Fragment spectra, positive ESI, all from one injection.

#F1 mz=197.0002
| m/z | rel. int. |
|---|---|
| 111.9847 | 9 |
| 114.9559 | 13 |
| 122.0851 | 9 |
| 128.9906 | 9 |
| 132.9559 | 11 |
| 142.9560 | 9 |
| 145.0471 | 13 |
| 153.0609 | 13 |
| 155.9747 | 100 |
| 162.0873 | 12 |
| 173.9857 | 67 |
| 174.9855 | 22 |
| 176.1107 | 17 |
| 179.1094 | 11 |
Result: Reads as inorganic or metal-containing ion. This scan alone may not settle the call. (p = 0.78). It comes off at 255 s.

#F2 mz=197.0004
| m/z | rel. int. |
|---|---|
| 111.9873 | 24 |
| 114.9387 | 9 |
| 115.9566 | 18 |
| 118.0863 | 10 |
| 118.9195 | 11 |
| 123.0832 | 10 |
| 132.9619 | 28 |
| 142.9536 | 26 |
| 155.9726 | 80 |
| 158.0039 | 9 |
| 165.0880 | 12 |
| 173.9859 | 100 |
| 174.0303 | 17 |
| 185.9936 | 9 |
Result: Reads as inorganic or metal-containing ion. (p = 0.80). It comes off at 256 s.

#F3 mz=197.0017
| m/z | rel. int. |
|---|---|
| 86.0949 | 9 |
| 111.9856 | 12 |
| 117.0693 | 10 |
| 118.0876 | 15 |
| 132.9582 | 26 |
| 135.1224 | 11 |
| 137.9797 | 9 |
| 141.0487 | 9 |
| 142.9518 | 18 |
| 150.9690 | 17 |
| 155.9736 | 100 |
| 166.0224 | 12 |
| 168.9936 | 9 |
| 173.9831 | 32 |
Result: Reads as inorganic or metal-containing ion. This scan alone may not settle the call. (p = 0.77). It comes off at 257 s.

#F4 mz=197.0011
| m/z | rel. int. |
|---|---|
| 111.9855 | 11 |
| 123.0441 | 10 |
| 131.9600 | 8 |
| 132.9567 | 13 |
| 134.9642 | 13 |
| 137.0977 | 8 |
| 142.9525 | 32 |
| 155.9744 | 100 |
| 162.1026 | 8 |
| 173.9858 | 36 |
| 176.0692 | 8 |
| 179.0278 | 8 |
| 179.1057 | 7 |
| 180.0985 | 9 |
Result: Reads as inorganic or metal-containing ion. (p = 0.80). It comes off at 258 s.

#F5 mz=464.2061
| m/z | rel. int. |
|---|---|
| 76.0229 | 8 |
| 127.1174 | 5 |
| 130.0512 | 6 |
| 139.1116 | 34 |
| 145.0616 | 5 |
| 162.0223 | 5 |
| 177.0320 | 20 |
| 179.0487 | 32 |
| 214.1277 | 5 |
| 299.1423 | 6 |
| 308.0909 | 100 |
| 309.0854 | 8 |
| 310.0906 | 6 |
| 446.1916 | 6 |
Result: [M+H]+ of C19H33N3O8S; probably 4-hydroxynonenal glutathione, CCCCCC(O)C(CC=O)SCC(NC(=O)CCC(N)C(=O)O)C(=O)NCC(=O)O or a near isomer. Likely class: Carboxylic acids and derivatives. (p = 0.79). It comes off at 259 s.
Candidates for C19H33N3O8S [M+H]+, with the chance of each: GSHNA, CCCCCC1OC(O)CC1SCC(NC(=O)CCC(N)C(=O)O)C(=O)NCC(=O)O: 0.30 | 4-hydroxynonenal glutathione, CCCCCC(O)C(CC=O)SCC(NC(=O)CCC(N)C(=O)O)C(=O)NCC(=O)O: 0.24 | something else: 0.46

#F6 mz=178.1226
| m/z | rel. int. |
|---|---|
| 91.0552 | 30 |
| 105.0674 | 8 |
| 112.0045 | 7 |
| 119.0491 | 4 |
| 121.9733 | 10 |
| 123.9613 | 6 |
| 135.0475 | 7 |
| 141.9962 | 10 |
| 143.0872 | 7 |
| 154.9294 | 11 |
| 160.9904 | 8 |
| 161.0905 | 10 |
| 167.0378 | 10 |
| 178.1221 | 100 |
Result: Ion formula C11H16NO+; adduct and structure open. It comes off at 259 s.

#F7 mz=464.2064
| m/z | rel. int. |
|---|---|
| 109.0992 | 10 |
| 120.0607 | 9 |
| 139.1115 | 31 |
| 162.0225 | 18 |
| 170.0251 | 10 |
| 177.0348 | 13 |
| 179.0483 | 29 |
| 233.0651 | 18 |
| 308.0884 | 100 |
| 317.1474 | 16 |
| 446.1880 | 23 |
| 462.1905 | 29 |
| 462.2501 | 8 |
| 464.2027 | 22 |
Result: Ion formula probably C19H34N3O8S+. (p = 0.58). It comes off at 260 s.
Candidates for C19H33N3O8S [M+H]+, with the chance of each: GSHNA, CCCCCC1OC(O)CC1SCC(NC(=O)CCC(N)C(=O)O)C(=O)NCC(=O)O: 0.39 | 4-hydroxynonenal glutathione, CCCCCC(O)C(CC=O)SCC(NC(=O)CCC(N)C(=O)O)C(=O)NCC(=O)O: 0.08 | something else: 0.53

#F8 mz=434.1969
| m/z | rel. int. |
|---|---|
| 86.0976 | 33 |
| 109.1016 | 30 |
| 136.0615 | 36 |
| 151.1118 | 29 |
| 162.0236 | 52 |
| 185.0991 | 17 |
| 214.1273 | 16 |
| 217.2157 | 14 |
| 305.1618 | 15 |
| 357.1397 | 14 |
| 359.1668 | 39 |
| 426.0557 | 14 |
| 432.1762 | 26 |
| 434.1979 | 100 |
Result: Small ions: 151.1118 C10H15O+, 109.1016 C8H13+. It comes off at 260 s.

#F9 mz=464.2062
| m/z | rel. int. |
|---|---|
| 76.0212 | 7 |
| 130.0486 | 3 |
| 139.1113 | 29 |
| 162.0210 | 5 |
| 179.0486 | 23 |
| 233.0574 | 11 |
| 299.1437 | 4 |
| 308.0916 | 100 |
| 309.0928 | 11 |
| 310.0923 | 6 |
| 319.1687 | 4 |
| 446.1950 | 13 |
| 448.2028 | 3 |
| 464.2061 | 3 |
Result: [M+H]+ of C19H33N3O8S; probably 4-hydroxynonenal glutathione, CCCCCC(O)C(CC=O)SCC(NC(=O)CCC(N)C(=O)O)C(=O)NCC(=O)O or a near isomer. Likely class: Carboxylic acids and derivatives. (p = 0.82). It comes off at 262 s.
Candidates for C19H33N3O8S [M+H]+, with the chance of each: GSHNA, CCCCCC1OC(O)CC1SCC(NC(=O)CCC(N)C(=O)O)C(=O)NCC(=O)O: 0.30 | 4-hydroxynonenal glutathione, CCCCCC(O)C(CC=O)SCC(NC(=O)CCC(N)C(=O)O)C(=O)NCC(=O)O: 0.24 | something else: 0.46

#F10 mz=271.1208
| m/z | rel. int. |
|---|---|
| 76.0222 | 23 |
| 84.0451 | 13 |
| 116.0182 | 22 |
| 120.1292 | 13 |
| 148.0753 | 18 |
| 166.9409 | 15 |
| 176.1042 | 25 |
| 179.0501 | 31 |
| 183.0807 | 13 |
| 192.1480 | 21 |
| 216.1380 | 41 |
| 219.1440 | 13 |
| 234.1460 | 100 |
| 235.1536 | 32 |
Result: Small ions: 84.0451 C4H6NO+. It comes off at 262 s.

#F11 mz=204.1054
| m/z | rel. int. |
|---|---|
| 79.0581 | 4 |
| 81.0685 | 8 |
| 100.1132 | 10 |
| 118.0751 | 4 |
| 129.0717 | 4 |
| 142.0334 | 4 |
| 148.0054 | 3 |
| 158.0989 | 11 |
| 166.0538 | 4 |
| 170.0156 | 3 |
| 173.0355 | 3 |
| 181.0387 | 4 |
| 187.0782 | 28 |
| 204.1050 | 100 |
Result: Ion formula probably C9H18NO2S+. (p = 0.65). It comes off at 263 s.

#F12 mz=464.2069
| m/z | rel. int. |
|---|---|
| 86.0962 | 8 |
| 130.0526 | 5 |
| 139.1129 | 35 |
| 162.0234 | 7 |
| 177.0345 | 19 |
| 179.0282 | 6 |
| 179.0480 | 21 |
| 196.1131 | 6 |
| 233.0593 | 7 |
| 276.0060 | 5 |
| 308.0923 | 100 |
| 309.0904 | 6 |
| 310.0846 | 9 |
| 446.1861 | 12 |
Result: Tentatively 4-hydroxynonenal glutathione, CCCCCC(O)C(CC=O)SCC(NC(=O)CCC(N)C(=O)O)C(=O)NCC(=O)O or a related isomer (C19H33N3O8S, [M+H]+). Likely class: Carboxylic acids and derivatives. (p = 0.64). It comes off at 264 s.
Candidates for C19H33N3O8S [M+H]+, with the chance of each: 4-hydroxynonenal glutathione, CCCCCC(O)C(CC=O)SCC(NC(=O)CCC(N)C(=O)O)C(=O)NCC(=O)O: 0.45 | GSHNA, CCCCCC1OC(O)CC1SCC(NC(=O)CCC(N)C(=O)O)C(=O)NCC(=O)O: 0.14 | something else: 0.41

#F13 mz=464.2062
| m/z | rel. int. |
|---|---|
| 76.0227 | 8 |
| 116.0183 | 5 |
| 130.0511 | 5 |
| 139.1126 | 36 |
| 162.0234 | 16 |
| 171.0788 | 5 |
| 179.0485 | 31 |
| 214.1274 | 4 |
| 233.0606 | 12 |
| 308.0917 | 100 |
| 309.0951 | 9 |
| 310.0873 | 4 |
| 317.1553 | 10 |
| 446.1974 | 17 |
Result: [M+H]+ of C19H33N3O8S; probably 4-hydroxynonenal glutathione, CCCCCC(O)C(CC=O)SCC(NC(=O)CCC(N)C(=O)O)C(=O)NCC(=O)O or a near isomer. Likely class: Carboxylic acids and derivatives. (p = 0.81). It comes off at 266 s.
Candidates for C19H33N3O8S [M+H]+, with the chance of each: GSHNA, CCCCCC1OC(O)CC1SCC(NC(=O)CCC(N)C(=O)O)C(=O)NCC(=O)O: 0.30 | 4-hydroxynonenal glutathione, CCCCCC(O)C(CC=O)SCC(NC(=O)CCC(N)C(=O)O)C(=O)NCC(=O)O: 0.24 | something else: 0.46

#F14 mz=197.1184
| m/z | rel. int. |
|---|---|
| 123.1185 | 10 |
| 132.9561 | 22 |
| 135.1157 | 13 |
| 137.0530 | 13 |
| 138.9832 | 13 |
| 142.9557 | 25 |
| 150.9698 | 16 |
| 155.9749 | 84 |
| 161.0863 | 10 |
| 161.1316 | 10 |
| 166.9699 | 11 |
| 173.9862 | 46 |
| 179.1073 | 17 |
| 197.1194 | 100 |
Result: Losses from the precursor: H2O to 179.1073, C2H2O3 to 123.1185. It comes off at 266 s.

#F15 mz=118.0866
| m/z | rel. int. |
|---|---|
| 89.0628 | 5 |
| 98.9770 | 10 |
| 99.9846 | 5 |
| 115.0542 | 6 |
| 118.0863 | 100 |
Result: Ion formula probably C5H12NO2+. It comes off at 267 s.

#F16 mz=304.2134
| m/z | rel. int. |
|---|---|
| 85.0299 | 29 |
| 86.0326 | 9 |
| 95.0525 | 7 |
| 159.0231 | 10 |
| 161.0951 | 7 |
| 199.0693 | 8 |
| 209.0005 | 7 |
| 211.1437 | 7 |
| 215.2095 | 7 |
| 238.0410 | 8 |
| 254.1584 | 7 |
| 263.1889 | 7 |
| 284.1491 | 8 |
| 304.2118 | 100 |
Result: Ion formula probably C15H30NO5+. This scan alone may not settle the call. It comes off at 269 s.

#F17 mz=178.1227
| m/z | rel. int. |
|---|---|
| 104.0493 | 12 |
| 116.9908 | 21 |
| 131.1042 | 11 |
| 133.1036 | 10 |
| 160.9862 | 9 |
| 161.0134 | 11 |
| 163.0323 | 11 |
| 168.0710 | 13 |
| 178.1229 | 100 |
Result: Ion formula probably C11H16NO+. This scan alone may not settle the call. It comes off at 273 s.

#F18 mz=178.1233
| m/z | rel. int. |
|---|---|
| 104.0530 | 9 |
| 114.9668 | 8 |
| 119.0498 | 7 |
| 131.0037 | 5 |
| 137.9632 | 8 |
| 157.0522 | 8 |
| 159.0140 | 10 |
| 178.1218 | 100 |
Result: Ion formula probably C11H16NO+. This scan alone may not settle the call. It comes off at 274 s.

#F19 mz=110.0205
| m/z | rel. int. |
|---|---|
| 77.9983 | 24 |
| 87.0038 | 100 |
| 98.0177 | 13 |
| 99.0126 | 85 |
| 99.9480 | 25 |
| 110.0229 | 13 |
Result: Probably not a sample metabolite as such: magnesium adduct ion, MgC2H4N3O+. This scan alone may not settle the call. (p = 0.88). It comes off at 277 s.

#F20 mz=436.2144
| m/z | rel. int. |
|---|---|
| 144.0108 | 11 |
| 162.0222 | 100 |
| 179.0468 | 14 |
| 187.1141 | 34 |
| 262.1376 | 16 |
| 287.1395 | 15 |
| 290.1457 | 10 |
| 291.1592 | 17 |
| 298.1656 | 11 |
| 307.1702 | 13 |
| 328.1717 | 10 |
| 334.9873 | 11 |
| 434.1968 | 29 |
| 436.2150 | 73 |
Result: Losses from the precursor: C5H7NO3 to 307.1702. It comes off at 279 s.

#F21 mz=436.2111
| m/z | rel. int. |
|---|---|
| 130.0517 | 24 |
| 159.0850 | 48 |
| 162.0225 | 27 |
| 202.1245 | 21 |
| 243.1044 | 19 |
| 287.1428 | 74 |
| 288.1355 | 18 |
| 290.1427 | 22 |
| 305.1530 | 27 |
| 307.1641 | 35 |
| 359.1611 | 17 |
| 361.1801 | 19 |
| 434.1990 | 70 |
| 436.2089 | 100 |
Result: Ion formula probably C18H34N3O7S+. This scan alone may not settle the call. (p = 0.72). It comes off at 285 s.
Candidates for C18H33N3O7S [M+H]+, with the chance of each: CCC(O)CCCCCSCC(NC(=O)CCC(N)C(=O)O)C(=O)NCC(=O)O (in silico): 0.05 | NC(CCC(=O)NC(CSCCCCCCCCO)C(=O)NCC(=O)O)C(=O)O (in silico): 0.04 | Glutamyl-S-(C8H17O)-cysteinylglycine, CCCCCCCC(O)SCC(NC(=O)CCC(N)C(=O)O)C(=O)NCC(=O)O: 0.03 | something else: 0.88

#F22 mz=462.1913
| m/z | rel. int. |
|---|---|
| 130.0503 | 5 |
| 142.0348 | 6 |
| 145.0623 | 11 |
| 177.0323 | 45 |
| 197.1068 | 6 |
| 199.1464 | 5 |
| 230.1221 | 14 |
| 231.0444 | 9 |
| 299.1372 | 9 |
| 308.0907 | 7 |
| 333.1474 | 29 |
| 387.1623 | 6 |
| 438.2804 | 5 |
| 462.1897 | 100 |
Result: Ion formula probably C19H32N3O8S+. This scan alone may not settle the call. (p = 0.65). It comes off at 285 s.

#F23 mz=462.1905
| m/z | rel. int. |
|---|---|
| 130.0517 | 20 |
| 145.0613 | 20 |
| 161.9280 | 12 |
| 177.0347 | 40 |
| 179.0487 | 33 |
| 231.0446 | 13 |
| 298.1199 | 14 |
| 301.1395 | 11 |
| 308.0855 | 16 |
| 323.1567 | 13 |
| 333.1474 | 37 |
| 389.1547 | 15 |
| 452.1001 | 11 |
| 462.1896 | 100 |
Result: Ion formula probably C19H32N3O8S+. (p = 0.56). It comes off at 286 s.

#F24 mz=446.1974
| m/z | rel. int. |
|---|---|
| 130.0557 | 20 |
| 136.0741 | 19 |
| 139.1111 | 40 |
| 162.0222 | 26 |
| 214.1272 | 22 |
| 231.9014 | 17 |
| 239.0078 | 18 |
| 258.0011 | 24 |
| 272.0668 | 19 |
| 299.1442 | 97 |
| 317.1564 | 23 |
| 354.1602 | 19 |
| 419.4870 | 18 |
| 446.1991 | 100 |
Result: Losses from the precursor: C5H7NO3 to 317.1564. It comes off at 286 s.

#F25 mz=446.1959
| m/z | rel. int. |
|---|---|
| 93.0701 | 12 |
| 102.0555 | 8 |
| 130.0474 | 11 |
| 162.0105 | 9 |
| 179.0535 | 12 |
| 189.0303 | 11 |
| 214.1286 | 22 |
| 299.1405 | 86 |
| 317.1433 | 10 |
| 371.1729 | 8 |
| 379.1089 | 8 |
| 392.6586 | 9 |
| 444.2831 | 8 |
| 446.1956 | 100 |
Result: Small ions: 102.0555 C4H8NO2+, 93.0701 C7H9+. It comes off at 288 s.

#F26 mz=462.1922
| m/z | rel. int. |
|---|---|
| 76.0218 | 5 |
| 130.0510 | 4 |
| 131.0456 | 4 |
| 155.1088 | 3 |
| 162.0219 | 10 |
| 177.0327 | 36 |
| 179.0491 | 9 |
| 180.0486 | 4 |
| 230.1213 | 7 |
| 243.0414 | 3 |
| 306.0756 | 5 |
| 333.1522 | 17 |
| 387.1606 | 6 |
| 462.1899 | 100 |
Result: Likely formula C19H31N3O8S ([M+H]+, ion C19H32N3O8S+). Likely class: Carboxylic acids and derivatives. This scan alone may not settle the call. (p = 0.76). It comes off at 288 s.

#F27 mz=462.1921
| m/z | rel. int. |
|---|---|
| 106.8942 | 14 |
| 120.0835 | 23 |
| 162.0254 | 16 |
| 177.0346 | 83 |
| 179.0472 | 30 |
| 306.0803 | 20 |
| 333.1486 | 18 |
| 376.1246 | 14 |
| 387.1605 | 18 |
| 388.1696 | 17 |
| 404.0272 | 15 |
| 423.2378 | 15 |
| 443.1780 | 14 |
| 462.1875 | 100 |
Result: Losses from the precursor: C2H5NO2 to 387.1605, C5H7NO3 to 333.1486. It comes off at 291 s.

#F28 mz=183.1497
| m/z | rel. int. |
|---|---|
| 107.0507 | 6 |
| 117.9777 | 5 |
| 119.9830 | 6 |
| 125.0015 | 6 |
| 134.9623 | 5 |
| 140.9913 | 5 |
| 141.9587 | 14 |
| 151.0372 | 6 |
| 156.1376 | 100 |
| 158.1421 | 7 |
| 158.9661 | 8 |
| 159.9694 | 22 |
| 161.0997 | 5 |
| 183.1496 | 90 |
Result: Likely formula C10H18N2O ([M+H]+, ion C10H19N2O+). This scan alone may not settle the call. (p = 0.75). It comes off at 296 s.

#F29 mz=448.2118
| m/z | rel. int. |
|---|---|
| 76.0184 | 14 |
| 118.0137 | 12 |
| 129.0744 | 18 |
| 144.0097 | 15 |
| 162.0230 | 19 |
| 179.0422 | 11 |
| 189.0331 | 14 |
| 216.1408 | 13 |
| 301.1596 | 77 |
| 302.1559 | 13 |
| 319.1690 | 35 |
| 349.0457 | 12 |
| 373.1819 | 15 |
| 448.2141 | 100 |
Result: Losses from the precursor: C5H7NO3 to 319.1690. It comes off at 310 s.

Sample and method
Sample origin: Mus musculus
Acquired on: maXis
This injection: health: autism spectrum disorder model
Study: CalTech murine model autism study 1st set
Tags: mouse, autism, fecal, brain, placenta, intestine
